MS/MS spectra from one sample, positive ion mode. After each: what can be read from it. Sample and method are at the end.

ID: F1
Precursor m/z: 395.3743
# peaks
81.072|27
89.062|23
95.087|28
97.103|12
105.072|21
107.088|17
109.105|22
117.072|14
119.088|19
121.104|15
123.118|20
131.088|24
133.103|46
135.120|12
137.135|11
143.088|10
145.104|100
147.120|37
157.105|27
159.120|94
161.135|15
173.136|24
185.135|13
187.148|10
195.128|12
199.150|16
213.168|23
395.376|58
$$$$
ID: Fragments with one fitting formula: 123.118 C9H15+, 97.103 C7H13+, 95.087 C7H11+, 89.062 C4H9O2+, 81.072 C6H9+. RT 7.8 min.

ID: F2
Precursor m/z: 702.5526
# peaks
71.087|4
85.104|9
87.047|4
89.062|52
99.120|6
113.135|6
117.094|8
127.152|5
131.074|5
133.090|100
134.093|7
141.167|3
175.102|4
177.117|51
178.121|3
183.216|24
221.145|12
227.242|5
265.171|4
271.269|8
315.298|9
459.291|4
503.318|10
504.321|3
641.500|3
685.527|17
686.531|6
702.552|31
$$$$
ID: Losses from the precursor: NH3 to 685.527. Fragments with one fitting formula: 89.062 C4H9O2+. RT 7.6 min.

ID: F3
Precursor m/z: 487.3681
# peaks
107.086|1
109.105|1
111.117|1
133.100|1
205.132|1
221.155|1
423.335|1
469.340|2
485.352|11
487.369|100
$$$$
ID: Fragments with one fitting formula: 111.117 C8H15+. Tentative formulas, best first: C33H47N2O+ (score 0.39, explains 85%). RT 7.8 min.

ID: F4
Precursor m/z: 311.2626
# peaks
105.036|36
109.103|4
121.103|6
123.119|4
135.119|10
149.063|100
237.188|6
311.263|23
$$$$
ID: Fragments with one fitting formula: 135.119 C10H15+, 121.103 C9H13+. RT 7.7 min.

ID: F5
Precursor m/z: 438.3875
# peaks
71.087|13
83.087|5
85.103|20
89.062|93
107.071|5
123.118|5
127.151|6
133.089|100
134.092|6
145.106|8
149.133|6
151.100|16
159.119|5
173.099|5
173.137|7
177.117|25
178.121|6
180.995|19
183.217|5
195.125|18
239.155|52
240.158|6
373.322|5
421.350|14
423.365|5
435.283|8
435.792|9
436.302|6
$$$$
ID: Fragments with one fitting formula: 89.062 C4H9O2+, 85.103 C6H13+, 83.087 C6H11+, 71.087 C5H11+. RT 7.8 min.

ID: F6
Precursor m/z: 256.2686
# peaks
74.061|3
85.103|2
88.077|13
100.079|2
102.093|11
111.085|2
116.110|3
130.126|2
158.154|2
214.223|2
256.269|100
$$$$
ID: Losses from the precursor: C3H6 to 214.223. RT 7.8 min.

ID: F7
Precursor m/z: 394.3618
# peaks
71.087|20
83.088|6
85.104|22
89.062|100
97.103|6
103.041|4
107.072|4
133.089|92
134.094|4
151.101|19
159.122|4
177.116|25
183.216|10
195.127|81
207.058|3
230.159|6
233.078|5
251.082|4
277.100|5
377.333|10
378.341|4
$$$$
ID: Losses from the precursor: NH3 to 377.333. Fragments with one fitting formula: 97.103 C7H13+, 89.062 C4H9O2+, 71.087 C5H11+. RT 7.6 min.

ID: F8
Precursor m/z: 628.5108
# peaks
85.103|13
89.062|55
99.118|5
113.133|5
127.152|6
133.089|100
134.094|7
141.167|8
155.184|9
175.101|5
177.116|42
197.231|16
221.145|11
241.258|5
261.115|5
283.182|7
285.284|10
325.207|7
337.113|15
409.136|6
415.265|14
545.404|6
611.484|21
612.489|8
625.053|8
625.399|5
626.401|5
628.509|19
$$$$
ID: Losses from the precursor: NH3 to 611.484. Fragments with one fitting formula: 113.133 C8H17+, 89.062 C4H9O2+, 85.103 C6H13+. RT 7.8 min.

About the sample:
Organism: Homo sapiens
Acquired on: maXis
Preparation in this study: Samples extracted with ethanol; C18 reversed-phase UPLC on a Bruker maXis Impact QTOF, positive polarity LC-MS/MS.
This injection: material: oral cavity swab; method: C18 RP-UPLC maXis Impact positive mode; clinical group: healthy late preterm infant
